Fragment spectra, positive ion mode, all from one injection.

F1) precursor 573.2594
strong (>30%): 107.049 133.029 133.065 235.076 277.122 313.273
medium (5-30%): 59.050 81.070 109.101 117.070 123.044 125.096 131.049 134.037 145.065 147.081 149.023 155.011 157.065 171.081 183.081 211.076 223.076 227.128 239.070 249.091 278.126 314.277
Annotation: Low-mass fragments fit 117.070 C9H9+, 109.101 C8H13+, 81.070 C6H9+, 59.050 C3H7O+. No confident formula. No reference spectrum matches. Observed at 4.0 min.

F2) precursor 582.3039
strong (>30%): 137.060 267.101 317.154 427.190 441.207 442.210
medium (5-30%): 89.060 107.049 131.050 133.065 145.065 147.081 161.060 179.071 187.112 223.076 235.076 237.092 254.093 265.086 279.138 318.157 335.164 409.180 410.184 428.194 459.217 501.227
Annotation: C33H44NO8+; most likely C33H40O8 as [M+NH4]+. No structure assigned. Observed at 4.0 min.
Assigned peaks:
  501.227: C31H33O6+ (loss of C2H11NO2)
  335.164: C22H23O3+
  317.154: C22H21O2+
  279.138: C19H19O2+
  267.101: C17H15O3+
  265.086: C17H13O3+
  237.092: C16H13O2+
  235.076: C16H11O2+
  223.076: C15H11O2+
  187.112: C13H15O+
  179.071: C10H11O3+
  161.060: C10H9O2+
  147.081: C10H11O+
  145.065: C10H9O+
  137.060: C8H9O2+
  133.065: C9H9O+
  131.050: C9H7O+
  107.049: C7H7O+

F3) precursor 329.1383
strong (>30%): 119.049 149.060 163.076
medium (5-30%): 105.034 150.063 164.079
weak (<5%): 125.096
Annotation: Tentatively 2-(2-benzoyloxyethoxy)ethyl 4-methylbenzoate, Cc1ccc(C(=O)OCCOCCOC(=O)c2ccccc2)cc1 (C19H20O5, [M+H]+). Likely class: Benzene and substituted derivatives. Observed at 4.0 min.
Assigned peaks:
  163.076: C10H11O2+ (loss of C9H10O3)
  149.060: C9H9O2+ (loss of C10H12O3)
  119.049: C8H7O+
  105.034: C7H5O+
Ranked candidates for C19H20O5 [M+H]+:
  62% 2-(2-benzoyloxyethoxy)ethyl 4-methylbenzoate, Cc1ccc(C(=O)OCCOCCOC(=O)c2ccccc2)cc1
  38% none of these

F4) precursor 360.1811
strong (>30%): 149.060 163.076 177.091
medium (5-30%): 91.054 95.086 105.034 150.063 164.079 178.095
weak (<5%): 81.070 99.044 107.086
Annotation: C20H26NO5+; most likely C20H22O5 as [M+NH4]+. No structure assigned. Observed at 4.0 min.
Assigned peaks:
  177.091: C11H13O2+ (loss of C9H13NO3)
  163.076: C10H11O2+ (loss of C10H15NO3)
  149.060: C9H9O2+
  107.086: C8H11+
  105.034: C7H5O+
  99.044: C5H7O2+
  95.086: C7H11+
  91.054: C7H7+
  81.070: C6H9+
Ranked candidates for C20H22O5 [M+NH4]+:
  5% Di(propylene glycol) dibenzoate, CC(COCC(C)OC(=O)c1ccccc1)OC(=O)c1ccccc1
  5% O=C(CCc1ccccc1)OCCOCCOC(=O)c1ccccc1 (in silico)
  90% none of these

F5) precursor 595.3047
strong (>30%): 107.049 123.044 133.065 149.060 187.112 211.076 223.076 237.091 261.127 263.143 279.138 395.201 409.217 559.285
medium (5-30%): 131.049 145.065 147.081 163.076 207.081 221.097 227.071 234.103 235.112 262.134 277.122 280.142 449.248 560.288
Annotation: C38H43O6+; most likely C38H42O6 as [M+H]+. No structure assigned. Observed at 3.9 min.
Assigned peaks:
  559.285: C38H39O4+ (loss of 2 H2O)
  449.248: C32H33O2+ (loss of C6H10O4)
  409.217: C29H29O2+ (loss of C9H14O4)
  395.201: C28H27O2+
  279.138: C19H19O2+
  277.122: C19H17O2+
  263.143: C19H19O+
  262.134: C19H18O+•
  261.127: C19H17O+
  237.091: C16H13O2+
  235.112: C17H15O+
  234.103: C17H14O+•
  227.071: C14H11O3+
  223.076: C15H11O2+
  221.097: C16H13O+
  211.076: C14H11O2+
  207.081: C15H11O+
  187.112: C13H15O+
  163.076: C10H11O2+
  149.060: C9H9O2+
  147.081: C10H11O+
  145.065: C10H9O+
  133.065: C9H9O+
  131.049: C9H7O+
  123.044: C7H7O2+
  107.049: C7H7O+

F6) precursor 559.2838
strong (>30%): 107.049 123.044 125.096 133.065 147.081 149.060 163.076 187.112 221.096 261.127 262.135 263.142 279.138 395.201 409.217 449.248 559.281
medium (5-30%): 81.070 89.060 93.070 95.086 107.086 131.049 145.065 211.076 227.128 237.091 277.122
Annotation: Low-mass fragments fit 107.086 C8H11+, 95.086 C7H11+, 93.070 C7H9+, 89.060 C4H9O2+, 81.070 C6H9+. Possible markers: 89.060 (polyethylene glycol unit). No confident formula. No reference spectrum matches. Observed at 3.9 min.

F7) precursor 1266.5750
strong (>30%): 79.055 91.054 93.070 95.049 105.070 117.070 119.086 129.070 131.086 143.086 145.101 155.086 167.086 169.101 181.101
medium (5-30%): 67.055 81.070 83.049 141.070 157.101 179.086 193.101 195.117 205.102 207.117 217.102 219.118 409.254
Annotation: Low-mass fragments fit 169.101 C13H13+, 157.101 C12H13+, 155.086 C12H11+, 145.101 C11H13+, 143.086 C11H11+, 141.070 C11H9+, 131.086 C10H11+, 129.070 C10H9+, 119.086 C9H11+, 117.070 C9H9+, 105.070 C8H9+, 93.070 C7H9+, 91.054 C7H7+, 81.070 C6H9+, 79.055 C6H7+, 67.055 C5H7+. Possible markers: 91.054 (benzyl or tropylium). No confident formula. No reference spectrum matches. Observed at 3.9 min.

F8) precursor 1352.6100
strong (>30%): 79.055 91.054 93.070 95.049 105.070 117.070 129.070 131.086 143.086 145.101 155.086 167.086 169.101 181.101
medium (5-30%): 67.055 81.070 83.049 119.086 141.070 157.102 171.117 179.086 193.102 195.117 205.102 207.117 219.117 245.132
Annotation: Low-mass fragments fit 171.117 C13H15+, 169.101 C13H13+, 157.102 C12H13+, 155.086 C12H11+, 145.101 C11H13+, 143.086 C11H11+, 141.070 C11H9+, 131.086 C10H11+, 129.070 C10H9+, 119.086 C9H11+, 117.070 C9H9+, 105.070 C8H9+, 93.070 C7H9+, 91.054 C7H7+, 81.070 C6H9+, 79.055 C6H7+, 67.055 C5H7+. Possible markers: 91.054 (benzyl or tropylium). No confident formula. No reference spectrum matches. Observed at 4.0 min.

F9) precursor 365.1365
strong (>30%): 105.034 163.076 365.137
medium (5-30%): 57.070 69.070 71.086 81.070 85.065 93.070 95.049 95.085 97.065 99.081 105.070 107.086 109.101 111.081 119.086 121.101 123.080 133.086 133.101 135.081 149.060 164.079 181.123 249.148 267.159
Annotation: [M+Na]+ of C20H22O5; probably Di(propylene glycol) dibenzoate, CC(COCC(C)OC(=O)c1ccccc1)OC(=O)c1ccccc1 or a near isomer. Another ion of the same compound would help confirm this. Observed at 4.0 min.
Assigned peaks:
  365.137: C20H22NaO5+ (precursor)
  181.123: C11H17O2+ (loss of C9H5NaO3)
  163.076: C10H11O2+
  149.060: C9H9O2+
  135.081: C9H11O+
  133.101: C10H13+
  121.101: C9H13+
  119.086: C9H11+
  111.081: C7H11O+
  109.101: C8H13+
  107.086: C8H11+
  105.070: C8H9+
  105.034: C7H5O+
  99.081: C6H11O+
  97.065: C6H9O+
  95.085: C7H11+
  95.049: C6H7O+
  93.070: C7H9+
  85.065: C5H9O+
  81.070: C6H9+
  71.086: C5H11+
  69.070: C5H9+
  57.070: C4H9+

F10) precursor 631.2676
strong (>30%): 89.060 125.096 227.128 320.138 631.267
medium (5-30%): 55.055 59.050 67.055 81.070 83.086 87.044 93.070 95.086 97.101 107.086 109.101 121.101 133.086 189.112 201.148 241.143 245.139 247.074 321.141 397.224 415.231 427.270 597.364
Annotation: Best ion formula, uncertain: C38H40NaO7+. Another ion of the same compound would help confirm this. Observed at 4.0 min.
Assigned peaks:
  631.267: C38H40NaO7+ (precursor)
  320.138: C19H21NaO3+•
  247.074: C15H12NaO2+
  245.139: C12H21O5+
  241.143: C13H21O4+
  227.128: C12H19O4+
  201.148: C11H21O3+
  189.112: C9H17O4+
  121.101: C9H13+
  109.101: C8H13+
  107.086: C8H11+
  97.101: C7H13+
  95.086: C7H11+
  93.070: C7H9+
  87.044: C4H7O2+
  83.086: C6H11+
  81.070: C6H9+
  67.055: C5H7+
  59.050: C3H7O+
  55.055: C4H7+

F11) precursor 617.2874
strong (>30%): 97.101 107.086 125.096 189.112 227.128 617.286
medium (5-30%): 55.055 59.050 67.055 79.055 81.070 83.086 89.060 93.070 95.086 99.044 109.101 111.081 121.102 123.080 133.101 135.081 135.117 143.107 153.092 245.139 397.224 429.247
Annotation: C38H42NaO6+; most likely C38H42O6 as [M+Na]+. No structure assigned. Another ion of the same compound would help confirm this. Observed at 3.9 min.
Assigned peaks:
  617.286: C38H42NaO6+ (precursor)
  245.139: C12H21O5+
  227.128: C12H19O4+
  189.112: C9H17O4+
  153.092: C9H13O2+
  143.107: C8H15O2+
  135.117: C10H15+
  135.081: C9H11O+
  133.101: C10H13+
  121.102: C9H13+
  111.081: C7H11O+
  109.101: C8H13+
  107.086: C8H11+
  99.044: C5H7O2+
  97.101: C7H13+
  95.086: C7H11+
  93.070: C7H9+
  83.086: C6H11+
  81.070: C6H9+
  79.055: C6H7+
  67.055: C5H7+
  59.050: C3H7O+
  55.055: C4H7+

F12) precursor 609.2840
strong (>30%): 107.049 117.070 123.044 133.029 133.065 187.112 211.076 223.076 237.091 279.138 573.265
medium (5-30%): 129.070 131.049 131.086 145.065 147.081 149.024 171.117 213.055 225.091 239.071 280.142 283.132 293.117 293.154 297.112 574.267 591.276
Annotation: C38H41O7+; most likely C38H40O7 as [M+H]+. No structure assigned. A better scan would help confirm this. Observed at 4.0 min.
Assigned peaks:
  591.276: C38H39O6+ (loss of H2O)
  573.265: C38H37O5+ (loss of 2 H2O)
  297.112: C18H17O4+
  293.154: C20H21O2+
  293.117: C19H17O3+
  283.132: C18H19O3+
  279.138: C19H19O2+
  239.071: C15H11O3+
  237.091: C16H13O2+
  225.091: C15H13O2+
  223.076: C15H11O2+
  213.055: C13H9O3+
  211.076: C14H11O2+
  187.112: C13H15O+
  171.117: C13H15+
  149.024: C8H5O3+
  147.081: C10H11O+
  145.065: C10H9O+
  133.065: C9H9O+
  133.029: C8H5O2+
  131.086: C10H11+
  131.049: C9H7O+
  129.070: C10H9+
  123.044: C7H7O2+
  117.070: C9H9+
  107.049: C7H7O+

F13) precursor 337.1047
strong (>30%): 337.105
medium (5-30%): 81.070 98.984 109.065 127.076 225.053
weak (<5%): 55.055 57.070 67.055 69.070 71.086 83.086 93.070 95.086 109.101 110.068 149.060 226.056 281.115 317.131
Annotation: Best ion formula, uncertain: C18H18NaO5+. Observed at 3.9 min.
Assigned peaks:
  337.105: C18H18NaO5+ (precursor)
  281.115: C16H18NaO3+ (loss of C2O2)
  225.053: C12H10NaO3+ (loss of C6H8O2)
  149.060: C9H9O2+ (loss of C9H9NaO3)
  127.076: C7H11O2+
  109.101: C8H13+
  109.065: C7H9O+
  95.086: C7H11+
  93.070: C7H9+
  83.086: C6H11+
  81.070: C6H9+
  71.086: C5H11+
  69.070: C5H9+
  67.055: C5H7+
  57.070: C4H9+
  55.055: C4H7+

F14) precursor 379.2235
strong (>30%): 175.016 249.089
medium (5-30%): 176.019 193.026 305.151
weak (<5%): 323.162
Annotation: Formula candidates: C18H36O6P+, score 0.21. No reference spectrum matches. Observed at 4.0 min.

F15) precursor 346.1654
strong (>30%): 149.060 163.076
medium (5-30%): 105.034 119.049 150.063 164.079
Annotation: Tentatively 2-(2-benzoyloxyethoxy)ethyl 4-methylbenzoate, Cc1ccc(C(=O)OCCOCCOC(=O)c2ccccc2)cc1 or a related isomer (C19H20O5, [M+NH4]+). Likely class: Benzene and substituted derivatives. Observed at 4.0 min.
Assigned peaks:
  163.076: C10H11O2+ (loss of C9H13NO3)
  149.060: C9H9O2+ (loss of C10H15NO3)
  119.049: C8H7O+
  105.034: C7H5O+
Ranked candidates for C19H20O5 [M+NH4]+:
  39% 2-(2-benzoyloxyethoxy)ethyl 4-methylbenzoate, Cc1ccc(C(=O)OCCOCCOC(=O)c2ccccc2)cc1
  4% Cc1cccc(C(=O)OCCOCCOC(=O)c2ccccc2)c1 (in silico)
  57% none of these

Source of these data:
Organism: Homo sapiens
Instrument: Q Exactive
Time: day 5
Method: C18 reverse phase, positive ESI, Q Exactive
Extract: ethanol-water (9:1)
Material: arm skin swab
Accession: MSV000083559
